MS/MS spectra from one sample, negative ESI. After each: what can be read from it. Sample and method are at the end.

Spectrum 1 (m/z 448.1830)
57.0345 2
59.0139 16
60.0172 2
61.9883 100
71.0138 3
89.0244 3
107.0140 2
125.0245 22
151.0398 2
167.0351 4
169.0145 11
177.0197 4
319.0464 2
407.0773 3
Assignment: Formula candidates: C19H30NO11- 0.87. Low-mass fragments fit 125.0245 C6H5O3-, 59.0139 C2H3O2-. CE 27.5.

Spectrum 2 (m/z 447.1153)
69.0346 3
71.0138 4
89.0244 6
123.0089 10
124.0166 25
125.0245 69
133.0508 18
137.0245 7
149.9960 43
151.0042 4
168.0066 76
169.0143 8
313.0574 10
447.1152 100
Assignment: Fragments: 133.0508 C5H9O4-, 125.0245 C6H5O3-. Likely formula C18H24O13 ([M-H]-, ion C18H23O13-). CE 27.5.

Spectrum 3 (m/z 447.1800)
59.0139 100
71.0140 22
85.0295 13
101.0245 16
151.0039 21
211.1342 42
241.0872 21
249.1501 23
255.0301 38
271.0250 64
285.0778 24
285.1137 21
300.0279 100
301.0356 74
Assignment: Low-mass fragments fit 101.0245 C4H5O3-, 85.0295 C4H5O2-, 71.0140 C3H3O2-, 59.0139 C2H3O2-. CE 27.5.

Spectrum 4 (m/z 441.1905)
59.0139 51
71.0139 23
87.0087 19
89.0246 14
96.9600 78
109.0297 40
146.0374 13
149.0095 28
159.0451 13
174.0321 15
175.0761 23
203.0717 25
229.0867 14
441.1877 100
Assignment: Formula candidates: C17H33N2O9S- 0.10. Low-mass fragments fit 109.0297 C6H5O2-, 89.0246 C3H5O3-, 87.0087 C3H3O3-, 71.0139 C3H3O2-, 59.0139 C2H3O2-. Possible markers: 89.0246 (lactate). CE 27.5.

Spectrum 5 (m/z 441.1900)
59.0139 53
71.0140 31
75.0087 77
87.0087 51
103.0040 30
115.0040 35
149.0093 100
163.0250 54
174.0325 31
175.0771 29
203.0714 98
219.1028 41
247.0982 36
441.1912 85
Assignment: Formula candidates: C18H34O10P- 0.66; C25H29O7- 0.30. Low-mass fragments fit 115.0040 C4H3O4-, 103.0040 C3H3O4-, 87.0087 C3H3O3-, 75.0087 C2H3O3-, 71.0140 C3H3O2-, 59.0139 C2H3O2-. CE 27.5.

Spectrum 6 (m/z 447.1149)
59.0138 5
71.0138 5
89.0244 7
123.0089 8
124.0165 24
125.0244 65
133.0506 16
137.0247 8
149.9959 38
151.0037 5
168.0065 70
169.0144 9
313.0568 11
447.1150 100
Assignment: Likely formula C18H24O13 ([M-H]-, ion C18H23O13-). CE 27.5.

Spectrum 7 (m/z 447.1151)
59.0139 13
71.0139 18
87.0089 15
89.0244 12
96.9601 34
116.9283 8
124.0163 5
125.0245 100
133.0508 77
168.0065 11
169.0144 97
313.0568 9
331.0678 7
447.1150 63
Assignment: Likely formula C18H24O13 ([M-H]-, ion C18H23O13-). CE 27.5.

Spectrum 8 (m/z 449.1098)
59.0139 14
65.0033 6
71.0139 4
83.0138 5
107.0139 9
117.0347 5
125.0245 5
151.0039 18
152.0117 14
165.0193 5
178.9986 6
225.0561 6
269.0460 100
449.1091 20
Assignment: Tentatively O=C1c2c(O)cc(O)cc2OC(c2ccc(O)cc2)C1OC1OC(CO)C(O)C(O)C1O or a related isomer (C21H22O11, [M-H]-). Class: Flavonoids. CE 27.5.
Candidates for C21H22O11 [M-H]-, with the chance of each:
- O=C1c2c(O)cc(O)cc2OC(c2ccc(O)cc2)C1OC1OC(CO)C(O)C(O)C1O: 0.38
- not listed: 0.62

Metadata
Organism listed for the study: Cercis glabra
Instrument: Q Exactive
Project: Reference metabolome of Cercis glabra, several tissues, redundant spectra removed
